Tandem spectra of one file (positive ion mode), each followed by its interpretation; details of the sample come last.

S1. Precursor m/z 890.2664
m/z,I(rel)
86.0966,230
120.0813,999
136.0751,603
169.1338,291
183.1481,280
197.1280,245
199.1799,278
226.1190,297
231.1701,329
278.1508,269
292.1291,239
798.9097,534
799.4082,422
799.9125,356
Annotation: Low-mass fragments fit 169.1338 C9H17N2O+, 120.0813 C8H10N+, 86.0966 C5H12N+. Often a marker: 120.0813 (phenylalanine immonium), 86.0966 (leucine or isoleucine immonium); isomers are possible. Formula: undetermined. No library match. Observed at 311 s.

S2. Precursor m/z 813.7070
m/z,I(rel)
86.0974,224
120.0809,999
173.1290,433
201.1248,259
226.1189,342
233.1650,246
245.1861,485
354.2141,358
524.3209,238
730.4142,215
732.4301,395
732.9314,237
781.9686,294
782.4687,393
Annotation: Low-mass fragments fit 173.1290 C8H17N2O2+, 120.0809 C8H10N+. Often a marker: 120.0809 (phenylalanine immonium); isomers are possible. Formula: undetermined. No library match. Observed at 274 s.

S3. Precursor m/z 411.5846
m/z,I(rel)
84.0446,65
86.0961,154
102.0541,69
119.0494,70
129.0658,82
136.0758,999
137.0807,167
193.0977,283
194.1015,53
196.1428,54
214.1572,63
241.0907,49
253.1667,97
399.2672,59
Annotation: Low-mass fragments fit 136.0758 C8H10NO+, 129.0658 C5H9N2O2+, 86.0961 C5H12N+, 84.0446 C4H6NO+. Often a marker: 136.0758 (tyrosine immonium), 86.0961 (leucine or isoleucine immonium); isomers are possible. Formula: undetermined. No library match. Observed at 261 s.

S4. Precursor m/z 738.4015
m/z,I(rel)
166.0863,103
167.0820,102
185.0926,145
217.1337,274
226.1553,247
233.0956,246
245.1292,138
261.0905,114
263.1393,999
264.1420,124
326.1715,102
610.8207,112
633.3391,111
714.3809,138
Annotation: Low-mass fragments fit 167.0820 C8H11N2O2+. Formula: undetermined. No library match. Observed at 267 s.

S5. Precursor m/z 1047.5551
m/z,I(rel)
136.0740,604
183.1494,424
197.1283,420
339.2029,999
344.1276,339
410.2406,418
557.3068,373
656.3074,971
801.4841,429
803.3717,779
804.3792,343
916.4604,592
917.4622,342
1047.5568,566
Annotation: Formula: undetermined. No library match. Observed at 304 s.

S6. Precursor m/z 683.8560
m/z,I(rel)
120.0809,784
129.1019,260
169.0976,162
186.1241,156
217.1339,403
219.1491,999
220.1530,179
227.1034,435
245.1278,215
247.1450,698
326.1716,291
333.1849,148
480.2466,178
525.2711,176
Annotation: Low-mass fragments fit 169.0976 C8H13N2O2+, 120.0809 C8H10N+. Often a marker: 120.0809 (phenylalanine immonium); isomers are possible. Formula: undetermined. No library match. Observed at 270 s.

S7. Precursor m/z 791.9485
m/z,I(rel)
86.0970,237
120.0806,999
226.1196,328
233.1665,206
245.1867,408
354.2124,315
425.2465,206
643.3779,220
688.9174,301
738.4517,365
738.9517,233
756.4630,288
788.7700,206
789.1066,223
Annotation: Low-mass fragments fit 120.0806 C8H10N+, 86.0970 C5H12N+. Often a marker: 120.0806 (phenylalanine immonium), 86.0970 (leucine or isoleucine immonium); isomers are possible. Formula: undetermined. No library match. Observed at 273 s.

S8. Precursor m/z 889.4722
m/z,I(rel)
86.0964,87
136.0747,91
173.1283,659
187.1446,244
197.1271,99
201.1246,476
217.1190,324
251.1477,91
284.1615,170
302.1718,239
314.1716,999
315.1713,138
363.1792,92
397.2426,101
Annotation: Low-mass fragments fit 173.1283 C8H17N2O2+, 86.0964 C5H12N+. Formula: undetermined. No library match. Observed at 299 s.

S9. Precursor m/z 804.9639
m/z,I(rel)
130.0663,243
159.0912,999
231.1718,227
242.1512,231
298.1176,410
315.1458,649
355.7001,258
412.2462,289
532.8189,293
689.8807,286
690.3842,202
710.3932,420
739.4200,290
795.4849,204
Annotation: Formula: undetermined. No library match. Observed at 278 s.

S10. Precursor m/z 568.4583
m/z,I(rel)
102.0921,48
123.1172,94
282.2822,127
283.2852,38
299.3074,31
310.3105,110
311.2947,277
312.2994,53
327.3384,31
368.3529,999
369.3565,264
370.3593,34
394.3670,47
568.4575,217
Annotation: Ion C33H62NO6+, likely [M+H]+ of C33H61NO6; structure open. Estimated probability 0.84. Observed at 510 s.
Possible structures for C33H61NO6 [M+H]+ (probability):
21% CCCCCCCCCCCCCCCCCC(=O)OCCN1C(C)(C)CC(OC(=O)CCC(=O)O)CC1(C)C (in silico)
79% other
Fragment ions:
568.4575 = precursor
368.3529 = C23H46NO2+
311.2947 = C20H39O2+
310.3105 = C20H40NO+
123.1172 = C9H15+
102.0921 = C5H12NO+

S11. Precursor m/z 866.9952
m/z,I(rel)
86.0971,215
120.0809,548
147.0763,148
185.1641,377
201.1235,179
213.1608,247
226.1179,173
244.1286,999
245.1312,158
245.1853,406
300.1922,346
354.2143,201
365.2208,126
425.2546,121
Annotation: Low-mass fragments fit 147.0763 C5H11N2O3+, 120.0809 C8H10N+. Often a marker: 120.0809 (phenylalanine immonium); isomers are possible. Formula: undetermined. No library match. Observed at 281 s.

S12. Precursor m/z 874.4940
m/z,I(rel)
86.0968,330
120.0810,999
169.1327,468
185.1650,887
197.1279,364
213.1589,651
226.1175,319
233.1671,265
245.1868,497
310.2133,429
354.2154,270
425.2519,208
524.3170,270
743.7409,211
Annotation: Tentative composition C45H73NNaO14+. This ion alone may not settle the call. Observed at 284 s.

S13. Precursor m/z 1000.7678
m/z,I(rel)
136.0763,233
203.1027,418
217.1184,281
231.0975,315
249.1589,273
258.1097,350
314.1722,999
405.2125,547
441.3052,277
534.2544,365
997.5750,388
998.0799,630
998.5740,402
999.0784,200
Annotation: Low-mass fragments fit 136.0763 C8H10NO+. Often a marker: 136.0763 (tyrosine immonium); isomers are possible. Formula: undetermined. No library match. Observed at 298 s.

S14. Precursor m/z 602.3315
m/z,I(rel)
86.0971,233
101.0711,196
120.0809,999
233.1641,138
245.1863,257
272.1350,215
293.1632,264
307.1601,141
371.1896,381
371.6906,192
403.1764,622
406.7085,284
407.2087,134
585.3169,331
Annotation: Low-mass fragments fit 120.0809 C8H10N+, 101.0711 C4H9N2O+, 86.0971 C5H12N+. Often a marker: 120.0809 (phenylalanine immonium), 86.0971 (leucine or isoleucine immonium); isomers are possible. Formula: undetermined. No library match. Observed at 281 s.

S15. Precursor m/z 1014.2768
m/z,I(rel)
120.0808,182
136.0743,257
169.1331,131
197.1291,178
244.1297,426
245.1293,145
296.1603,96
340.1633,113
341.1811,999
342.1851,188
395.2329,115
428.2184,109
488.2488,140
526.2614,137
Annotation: Low-mass fragments fit 120.0808 C8H10N+. Often a marker: 120.0808 (phenylalanine immonium); isomers are possible. Formula: undetermined. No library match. Observed at 301 s.

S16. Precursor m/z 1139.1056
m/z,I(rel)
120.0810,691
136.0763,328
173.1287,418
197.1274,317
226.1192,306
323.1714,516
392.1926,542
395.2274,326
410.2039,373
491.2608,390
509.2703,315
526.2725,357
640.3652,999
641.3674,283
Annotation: Low-mass fragments fit 173.1287 C8H17N2O2+, 136.0763 C8H10NO+, 120.0810 C8H10N+. Often a marker: 136.0763 (tyrosine immonium), 120.0810 (phenylalanine immonium); isomers are possible. Formula: undetermined. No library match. Observed at 315 s.

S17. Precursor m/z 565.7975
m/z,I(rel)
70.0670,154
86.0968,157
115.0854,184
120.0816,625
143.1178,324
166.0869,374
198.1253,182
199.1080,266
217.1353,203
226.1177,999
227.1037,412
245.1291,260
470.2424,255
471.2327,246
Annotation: Low-mass fragments fit 166.0869 C9H12NO2+, 143.1178 C7H15N2O+, 86.0968 C5H12N+. Often a marker: 86.0968 (leucine or isoleucine immonium); isomers are possible. Formula: undetermined. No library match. Observed at 285 s.

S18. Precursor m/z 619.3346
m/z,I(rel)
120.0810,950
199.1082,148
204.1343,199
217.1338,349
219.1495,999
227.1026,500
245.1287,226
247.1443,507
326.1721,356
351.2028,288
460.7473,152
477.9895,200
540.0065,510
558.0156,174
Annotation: Low-mass fragments fit 120.0810 C8H10N+. Often a marker: 120.0810 (phenylalanine immonium); isomers are possible. Formula: undetermined. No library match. Observed at 269 s.

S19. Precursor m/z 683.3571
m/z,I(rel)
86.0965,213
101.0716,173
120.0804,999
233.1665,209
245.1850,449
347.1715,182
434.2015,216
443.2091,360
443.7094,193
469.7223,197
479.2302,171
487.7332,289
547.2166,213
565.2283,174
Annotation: Low-mass fragments fit 101.0716 C4H9N2O+, 86.0965 C5H12N+. Often a marker: 86.0965 (leucine or isoleucine immonium); isomers are possible. Formula: undetermined. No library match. Observed at 279 s.

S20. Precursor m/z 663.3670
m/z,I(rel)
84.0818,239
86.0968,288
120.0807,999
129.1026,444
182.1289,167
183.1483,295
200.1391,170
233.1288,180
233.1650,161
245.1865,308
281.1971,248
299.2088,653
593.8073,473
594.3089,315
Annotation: Low-mass fragments fit 129.1026 C6H13N2O+, 120.0807 C8H10N+, 86.0968 C5H12N+. Often a marker: 120.0807 (phenylalanine immonium), 86.0968 (leucine or isoleucine immonium); isomers are possible. Formula: undetermined. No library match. Observed at 274 s.

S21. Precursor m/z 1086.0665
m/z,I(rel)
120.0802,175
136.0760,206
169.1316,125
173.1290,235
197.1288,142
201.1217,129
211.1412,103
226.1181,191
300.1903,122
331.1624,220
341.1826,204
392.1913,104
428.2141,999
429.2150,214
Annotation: Low-mass fragments fit 173.1290 C8H17N2O2+, 136.0760 C8H10NO+. Often a marker: 136.0760 (tyrosine immonium); isomers are possible. Formula: undetermined. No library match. Observed at 306 s.

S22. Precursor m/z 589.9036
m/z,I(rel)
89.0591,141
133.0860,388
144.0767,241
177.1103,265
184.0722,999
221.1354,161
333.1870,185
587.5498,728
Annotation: Low-mass fragments fit 144.0767 C5H10N3O2+, 133.0860 C6H13O3+. Often a marker: 133.0860 (polyethylene glycol unit); isomers are possible. Formula: undetermined. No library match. Observed at 496 s.

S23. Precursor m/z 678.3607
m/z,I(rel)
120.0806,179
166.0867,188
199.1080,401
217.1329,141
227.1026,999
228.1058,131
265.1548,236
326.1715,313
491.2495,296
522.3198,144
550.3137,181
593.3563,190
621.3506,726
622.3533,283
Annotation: Low-mass fragments fit 166.0867 C9H12NO2+, 120.0806 C8H10N+. Often a marker: 120.0806 (phenylalanine immonium); isomers are possible. Formula: undetermined. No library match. Observed at 294 s.

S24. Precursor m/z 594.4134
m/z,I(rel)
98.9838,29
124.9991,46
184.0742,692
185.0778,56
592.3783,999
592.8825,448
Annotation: Ion formula C30H61NO8P+; adduct and structure open. Much of the strong signal is not assigned to this ion. Observed at 497 s.

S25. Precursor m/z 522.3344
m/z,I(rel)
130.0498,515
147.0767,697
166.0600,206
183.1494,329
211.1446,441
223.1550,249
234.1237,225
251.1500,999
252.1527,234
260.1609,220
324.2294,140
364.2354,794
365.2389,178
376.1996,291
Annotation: Low-mass fragments fit 147.0767 C5H11N2O3+, 130.0498 C5H8NO3+. Formula: undetermined. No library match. Observed at 283 s.

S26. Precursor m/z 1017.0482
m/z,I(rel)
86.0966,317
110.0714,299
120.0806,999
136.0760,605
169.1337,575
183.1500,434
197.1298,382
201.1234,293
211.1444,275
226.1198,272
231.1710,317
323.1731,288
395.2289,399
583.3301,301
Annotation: Low-mass fragments fit 169.1337 C9H17N2O+, 136.0760 C8H10NO+, 120.0806 C8H10N+, 110.0714 C5H8N3+, 86.0966 C5H12N+. Often a marker: 136.0760 (tyrosine immonium), 120.0806 (phenylalanine immonium), 110.0714 (histidine immonium); isomers are possible. Formula: undetermined. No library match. Observed at 315 s.

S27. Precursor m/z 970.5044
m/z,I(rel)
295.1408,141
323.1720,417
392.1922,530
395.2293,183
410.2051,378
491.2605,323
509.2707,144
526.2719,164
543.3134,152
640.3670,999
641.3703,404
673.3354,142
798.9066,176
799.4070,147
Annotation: Formula: undetermined. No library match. Observed at 279 s.

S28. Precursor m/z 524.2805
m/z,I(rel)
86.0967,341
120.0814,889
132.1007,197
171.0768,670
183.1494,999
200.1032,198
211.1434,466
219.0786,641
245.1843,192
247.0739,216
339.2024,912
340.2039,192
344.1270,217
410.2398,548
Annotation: Low-mass fragments fit 171.0768 C7H11N2O3+, 120.0814 C8H10N+, 86.0967 C5H12N+. Often a marker: 120.0814 (phenylalanine immonium), 86.0967 (leucine or isoleucine immonium); isomers are possible. Formula: undetermined. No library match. Observed at 304 s.

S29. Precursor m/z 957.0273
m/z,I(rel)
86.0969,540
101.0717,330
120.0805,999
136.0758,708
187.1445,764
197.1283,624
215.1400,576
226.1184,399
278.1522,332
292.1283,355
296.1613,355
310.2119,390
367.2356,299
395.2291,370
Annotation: Low-mass fragments fit 136.0758 C8H10NO+, 120.0805 C8H10N+, 86.0969 C5H12N+. Often a marker: 136.0758 (tyrosine immonium), 120.0805 (phenylalanine immonium), 86.0969 (leucine or isoleucine immonium); isomers are possible. Formula: undetermined. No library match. Observed at 325 s.

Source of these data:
Source given for the study: food metagenome
Acquired on: maXis
Material: food and beverage
Extract: ethanol
Method: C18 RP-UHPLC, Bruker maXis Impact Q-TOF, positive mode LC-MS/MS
Title: Global Foodomics dataset 3500
